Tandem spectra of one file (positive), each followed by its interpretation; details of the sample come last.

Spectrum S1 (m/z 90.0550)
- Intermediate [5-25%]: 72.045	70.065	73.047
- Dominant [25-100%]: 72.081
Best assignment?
The ion is C3H8NO2+. Observed at 4.3 min.

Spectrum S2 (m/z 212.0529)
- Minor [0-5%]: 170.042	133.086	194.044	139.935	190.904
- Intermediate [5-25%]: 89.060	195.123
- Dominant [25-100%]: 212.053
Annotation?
The ion is C7H11NNaO5+. Another ion of the same compound would help confirm this. Observed at 4.1 min.

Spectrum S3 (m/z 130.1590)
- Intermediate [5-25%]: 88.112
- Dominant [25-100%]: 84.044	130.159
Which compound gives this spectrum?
The ion is C8H20N+. Much of the strong signal is not assigned to this ion. Observed at 4.1 min.

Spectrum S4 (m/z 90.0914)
- Intermediate [5-25%]: 72.044	73.047	70.065
- Dominant [25-100%]: 72.081 [C4H10N+]	90.091 [C4H12NO+ (precursor)]
Annotation?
Tentatively Dimethylethanolamine, CN(C)CCO or a related isomer (C4H11NO, [M+H]+). Likely class: Organonitrogen compounds. Estimated probability 0.52. Observed at 4.2 min.
Chance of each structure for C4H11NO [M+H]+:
- Dimethylethanolamine, CN(C)CCO: 44%
- other: 56%

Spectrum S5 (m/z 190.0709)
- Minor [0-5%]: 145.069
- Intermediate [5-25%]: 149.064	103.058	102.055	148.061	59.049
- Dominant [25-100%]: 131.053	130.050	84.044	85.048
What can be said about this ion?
C7H12NO5+; most likely C7H11NO5 as [M+H]+. No structure assigned. Much of the strong signal is not assigned to this ion. Observed at 4.1 min.

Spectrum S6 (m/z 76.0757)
- Intermediate [5-25%]: 58.029
- Dominant [25-100%]: 58.065 [C3H8N+]	59.073	76.076 [C3H10NO+ (precursor)]
What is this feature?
[M+H]+ of C3H9NO; best candidate, uncertain: Trimethylamine N-oxide, C[N+](C)(C)[O-]. Likely class: Organonitrogen compounds. Estimated probability 0.53. Observed at 4.3 min.
Chance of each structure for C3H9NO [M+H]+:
- Trimethylamine N-oxide, C[N+](C)(C)[O-]: 53%
- other: 47%

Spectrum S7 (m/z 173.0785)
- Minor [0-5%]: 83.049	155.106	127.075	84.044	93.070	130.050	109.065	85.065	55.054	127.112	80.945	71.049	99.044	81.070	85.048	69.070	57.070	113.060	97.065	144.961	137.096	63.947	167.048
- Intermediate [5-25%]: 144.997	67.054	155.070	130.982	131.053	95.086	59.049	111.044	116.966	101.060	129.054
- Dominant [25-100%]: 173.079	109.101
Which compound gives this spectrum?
Best ion formula, uncertain: C6H14NaO4+. Observed at 4.1 min.

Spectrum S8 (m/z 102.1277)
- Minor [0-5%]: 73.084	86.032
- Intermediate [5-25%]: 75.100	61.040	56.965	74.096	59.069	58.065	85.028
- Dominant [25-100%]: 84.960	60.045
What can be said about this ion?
C6H16N+; most likely C6H15N as [M+H]+. No structure assigned. Much of the strong signal is not assigned to this ion. Observed at 4.1 min.

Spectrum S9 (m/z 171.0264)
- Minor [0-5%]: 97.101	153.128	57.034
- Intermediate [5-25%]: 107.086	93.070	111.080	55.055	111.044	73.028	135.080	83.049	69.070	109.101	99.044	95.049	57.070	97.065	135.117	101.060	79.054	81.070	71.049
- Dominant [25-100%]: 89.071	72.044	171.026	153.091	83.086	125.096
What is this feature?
Best ion formula, uncertain: C5H8NaO5+. Much of the strong signal is not assigned to this ion. Observed at 4.3 min.

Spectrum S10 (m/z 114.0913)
- Minor [0-5%]: 71.086 [C5H11+]
- Intermediate [5-25%]: 71.049 [C4H7O+]	56.050 [C3H6N+]	74.060 [C3H8NO+]	88.076 [C4H10NO+]	72.044 [C3H6NO+]	99.044	60.045 [C2H6NO+]
- Dominant [25-100%]: 70.065 [C4H8N+]	84.044 [C4H6NO+]
What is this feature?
C6H12NO+; most likely C6H11NO as [M+H]+. No structure assigned. Estimated probability 0.82. Observed at 4.3 min.

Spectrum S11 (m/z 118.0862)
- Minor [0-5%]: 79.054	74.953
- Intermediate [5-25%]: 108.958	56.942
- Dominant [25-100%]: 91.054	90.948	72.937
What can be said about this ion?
Best ion formula, uncertain: C5H12NO2+. Much of the strong signal is not assigned to this ion. Observed at 4.2 min.

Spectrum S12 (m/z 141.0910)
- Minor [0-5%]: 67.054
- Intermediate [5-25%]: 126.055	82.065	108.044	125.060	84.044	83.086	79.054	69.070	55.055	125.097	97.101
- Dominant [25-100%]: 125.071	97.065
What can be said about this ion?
The ion is C8H13O2+. A better scan would help confirm this. Much of the strong signal is not assigned to this ion. Observed at 4.3 min.

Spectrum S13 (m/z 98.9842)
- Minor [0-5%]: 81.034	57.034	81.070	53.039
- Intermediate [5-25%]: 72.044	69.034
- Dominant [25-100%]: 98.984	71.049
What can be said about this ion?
No annotation. Observed at 4.4 min.

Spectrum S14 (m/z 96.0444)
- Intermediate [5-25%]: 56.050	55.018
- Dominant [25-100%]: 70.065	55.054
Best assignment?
The ion is C5H6NO+. Much of the strong signal is not assigned to this ion. Observed at 4.2 min.

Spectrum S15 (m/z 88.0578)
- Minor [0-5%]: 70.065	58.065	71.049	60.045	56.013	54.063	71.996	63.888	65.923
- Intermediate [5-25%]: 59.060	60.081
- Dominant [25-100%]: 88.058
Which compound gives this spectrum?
No confident match or formula. Observed at 4.4 min.

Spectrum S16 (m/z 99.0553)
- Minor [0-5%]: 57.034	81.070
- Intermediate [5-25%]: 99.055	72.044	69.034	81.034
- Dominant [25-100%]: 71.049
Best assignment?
C4H7N2O+; most likely C4H6N2O as [M+H]+. No structure assigned. Observed at 4.4 min.

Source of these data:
Mass spectrometer: Q Exactive HF
Sample: run type: pooled QC; method: reverse phase, positive mode, data dependent acquisition, Q Exactive HF
Data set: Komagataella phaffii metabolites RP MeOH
Tags: yeast, RP, metabolites
